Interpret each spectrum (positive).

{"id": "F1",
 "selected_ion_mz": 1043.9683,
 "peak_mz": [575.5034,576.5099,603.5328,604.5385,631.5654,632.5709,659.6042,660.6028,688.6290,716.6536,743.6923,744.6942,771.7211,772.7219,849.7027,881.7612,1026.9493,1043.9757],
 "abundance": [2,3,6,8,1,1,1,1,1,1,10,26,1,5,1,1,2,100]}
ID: Tentative composition C67H128NO6+. What was isolated is the M+1 isotope of that ion. RT = 11.9 min

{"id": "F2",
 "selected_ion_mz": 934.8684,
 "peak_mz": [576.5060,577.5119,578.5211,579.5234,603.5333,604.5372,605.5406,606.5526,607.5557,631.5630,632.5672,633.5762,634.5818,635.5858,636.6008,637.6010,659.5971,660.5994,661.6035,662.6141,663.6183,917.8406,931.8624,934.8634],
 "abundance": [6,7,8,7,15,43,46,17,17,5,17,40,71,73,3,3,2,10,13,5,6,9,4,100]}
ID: Tentative composition C59H114NO6+. What was isolated is the M+2 isotope of that ion. Confidence 0.59. RT = 11.1 min

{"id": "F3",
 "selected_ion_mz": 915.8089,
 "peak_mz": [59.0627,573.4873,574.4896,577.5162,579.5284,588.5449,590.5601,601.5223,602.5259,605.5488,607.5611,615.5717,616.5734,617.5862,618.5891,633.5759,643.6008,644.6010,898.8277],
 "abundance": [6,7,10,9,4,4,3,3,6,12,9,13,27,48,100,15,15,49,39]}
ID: Composition C57H107N2O6+; not identified further. Another ion of the same compound would help confirm this. Confidence 0.92. RT = 11.1 min.
Peak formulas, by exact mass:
633.5759 C36H77N2O6+
644.6010 C42H78NO3+

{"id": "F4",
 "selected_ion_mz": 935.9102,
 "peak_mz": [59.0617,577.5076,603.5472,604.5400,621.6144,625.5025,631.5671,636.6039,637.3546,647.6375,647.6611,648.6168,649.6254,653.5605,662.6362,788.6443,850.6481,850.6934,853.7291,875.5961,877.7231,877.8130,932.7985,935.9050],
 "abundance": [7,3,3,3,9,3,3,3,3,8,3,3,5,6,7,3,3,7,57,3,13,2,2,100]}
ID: Tentative composition C59H119N2O5+. Another ion of the same compound would help confirm this. RT = 11.8 min

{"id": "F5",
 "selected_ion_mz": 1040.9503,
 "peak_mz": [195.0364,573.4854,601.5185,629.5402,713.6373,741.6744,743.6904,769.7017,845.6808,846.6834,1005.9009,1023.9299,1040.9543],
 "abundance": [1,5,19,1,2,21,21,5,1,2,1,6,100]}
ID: Tentative composition C67H126NO6+. RT = 11.7 min.
Peak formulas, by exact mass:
573.4854 C37H65O4+
601.5185 C39H69O4+
741.6744 C49H89O4+
743.6904 C49H91O4+
1023.9299 C67H123O6+ (loss of NH3)
1040.9543 C67H126NO6+ precursor

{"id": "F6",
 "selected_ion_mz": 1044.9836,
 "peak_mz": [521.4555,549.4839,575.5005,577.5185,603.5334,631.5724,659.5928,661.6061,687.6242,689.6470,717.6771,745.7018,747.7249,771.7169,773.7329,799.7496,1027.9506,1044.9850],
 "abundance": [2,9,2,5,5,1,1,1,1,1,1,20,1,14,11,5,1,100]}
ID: Composition C67H130NO6+; not identified further. Confidence 0.99. RT = 12.3 min.
Peak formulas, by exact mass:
575.5005 C37H67O4+
577.5185 C37H69O4+
603.5334 C39H71O4+
689.6470 C45H85O4+
717.6771 C47H89O4+
771.7169 C50H93NO4+•
773.7329 C50H95NO4+•
1044.9850 C67H130NO6+ precursor

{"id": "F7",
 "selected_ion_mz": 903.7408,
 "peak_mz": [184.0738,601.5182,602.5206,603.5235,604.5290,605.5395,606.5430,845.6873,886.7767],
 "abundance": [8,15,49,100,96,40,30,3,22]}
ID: Composition C57H100NaO6+; not identified further. Another ion of the same compound would help confirm this. RT = 10.4 min

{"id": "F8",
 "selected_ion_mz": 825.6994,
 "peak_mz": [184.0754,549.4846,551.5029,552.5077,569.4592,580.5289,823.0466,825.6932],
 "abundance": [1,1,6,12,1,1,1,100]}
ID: Tentative composition C51H94NaO6+. Another ion of the same compound would help confirm this. RT = 11.7 min

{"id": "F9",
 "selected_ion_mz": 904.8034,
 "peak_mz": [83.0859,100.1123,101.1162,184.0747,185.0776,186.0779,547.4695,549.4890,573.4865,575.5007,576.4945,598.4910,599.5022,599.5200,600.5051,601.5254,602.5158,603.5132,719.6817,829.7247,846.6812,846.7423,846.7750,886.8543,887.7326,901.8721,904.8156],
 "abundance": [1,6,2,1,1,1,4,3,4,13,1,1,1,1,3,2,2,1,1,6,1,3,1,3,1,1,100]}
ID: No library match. No formula scored well. Small ions: 100.1123 C6H14N+, 83.0859 C6H11+. RT = 10.2 min

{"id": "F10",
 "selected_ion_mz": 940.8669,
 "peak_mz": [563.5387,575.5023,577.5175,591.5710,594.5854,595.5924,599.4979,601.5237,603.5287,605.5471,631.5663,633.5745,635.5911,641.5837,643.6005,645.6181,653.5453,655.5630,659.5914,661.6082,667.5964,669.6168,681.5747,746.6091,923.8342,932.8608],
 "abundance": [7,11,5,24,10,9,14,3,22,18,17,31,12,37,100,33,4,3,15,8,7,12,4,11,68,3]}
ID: Tentative composition C61H114NO5+. Confidence 0.83. RT = 11.1 min.
Peak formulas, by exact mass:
563.5387 C37H71O3+
575.5023 C37H67O4+
577.5175 C37H69O4+
591.5710 C39H75O3+
594.5854 C38H76NO3+
631.5663 C41H75O4+
633.5745 C40H75NO4+•
641.5837 C43H77O3+
643.6005 C43H79O3+
645.6181 C43H81O3+
669.6168 C45H81O3+

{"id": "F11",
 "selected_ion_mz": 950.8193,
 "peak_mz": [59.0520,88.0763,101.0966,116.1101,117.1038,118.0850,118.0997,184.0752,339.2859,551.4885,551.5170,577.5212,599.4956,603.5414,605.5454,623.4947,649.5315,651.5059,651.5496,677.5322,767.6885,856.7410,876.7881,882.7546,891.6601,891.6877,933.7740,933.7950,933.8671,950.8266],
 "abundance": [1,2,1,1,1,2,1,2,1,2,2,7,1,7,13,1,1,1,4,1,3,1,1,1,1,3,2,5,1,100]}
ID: Composition C61H108NO6+; not identified further. Confidence 0.90. RT = 10.6 min.
Peak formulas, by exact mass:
101.0966 C6H13O+
184.0752 C12H10NO+
551.5170 C39H67O+
577.5212 C37H69O4+
623.4947 C40H65NO4+•
767.6885 C51H91O4+
856.7410 C54H98NO6+ (loss of C7H10)
876.7881 C58H102NO4+ (loss of C3H6O2)
882.7546 C56H100NO6+ (loss of C5H8)
933.7950 C61H105O6+ (loss of NH3)
950.8266 C61H108NO6+ precursor

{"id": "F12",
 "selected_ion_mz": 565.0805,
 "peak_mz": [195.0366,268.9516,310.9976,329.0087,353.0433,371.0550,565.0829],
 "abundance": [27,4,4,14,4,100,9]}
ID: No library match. Tentative formulas, best first: C27H22N2O8PS+, score 0.09. RT = 11.0 min

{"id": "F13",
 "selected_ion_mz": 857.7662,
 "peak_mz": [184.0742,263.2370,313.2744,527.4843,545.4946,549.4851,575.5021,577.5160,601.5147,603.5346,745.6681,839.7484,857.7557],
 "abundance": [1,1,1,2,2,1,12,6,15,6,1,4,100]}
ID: Composition C55H101O6+; not identified further. Likely class: Glycerolipids. Confidence 0.99. RT = 10.4 min.
Peak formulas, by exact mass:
313.2744 C19H37O3+
527.4843 C36H63O2+
545.4946 C36H65O3+
549.4851 C35H65O4+
575.5021 C37H67O4+
603.5346 C39H71O4+
745.6681 C48H89O5+
839.7484 C55H99O5+ (loss of H2O)
857.7557 C55H101O6+ precursor

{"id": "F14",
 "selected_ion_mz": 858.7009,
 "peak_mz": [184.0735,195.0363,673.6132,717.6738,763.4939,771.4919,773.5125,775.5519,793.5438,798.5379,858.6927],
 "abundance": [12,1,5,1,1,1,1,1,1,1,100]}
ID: Tentative composition C49H97NO8P+. Confidence 0.77. RT = 13.7 min.
Peak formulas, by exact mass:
184.0735 C5H15NO4P+
673.6132 C44H81O4+
717.6738 C47H89O4+
858.6927 C49H97NO8P+ precursor

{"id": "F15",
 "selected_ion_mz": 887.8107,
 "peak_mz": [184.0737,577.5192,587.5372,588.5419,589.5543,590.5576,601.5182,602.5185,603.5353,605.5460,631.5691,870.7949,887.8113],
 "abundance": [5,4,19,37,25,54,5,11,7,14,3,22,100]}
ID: Tentative composition C57H107O6+. Another ion of the same compound would help confirm this. RT = 10.8 min

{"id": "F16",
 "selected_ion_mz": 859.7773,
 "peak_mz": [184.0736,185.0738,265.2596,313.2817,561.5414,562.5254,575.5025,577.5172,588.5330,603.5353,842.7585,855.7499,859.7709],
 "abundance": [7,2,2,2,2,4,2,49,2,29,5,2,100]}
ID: Tentative composition C55H103O6+. Another ion of the same compound would help confirm this. Confidence 0.70. RT = 10.6 min.
Peak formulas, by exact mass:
184.0736 C9H12O4+•
577.5172 C37H69O4+
603.5353 C39H71O4+
859.7709 C55H103O6+ precursor

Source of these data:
Organism: Mus musculus
Treatment: control diet
Time: 36 weeks of age
Genotype: wild type
Material: sciatic nerve
Strain: BKS (C57BLKS/J)
Method: QTOF positive mode
Study: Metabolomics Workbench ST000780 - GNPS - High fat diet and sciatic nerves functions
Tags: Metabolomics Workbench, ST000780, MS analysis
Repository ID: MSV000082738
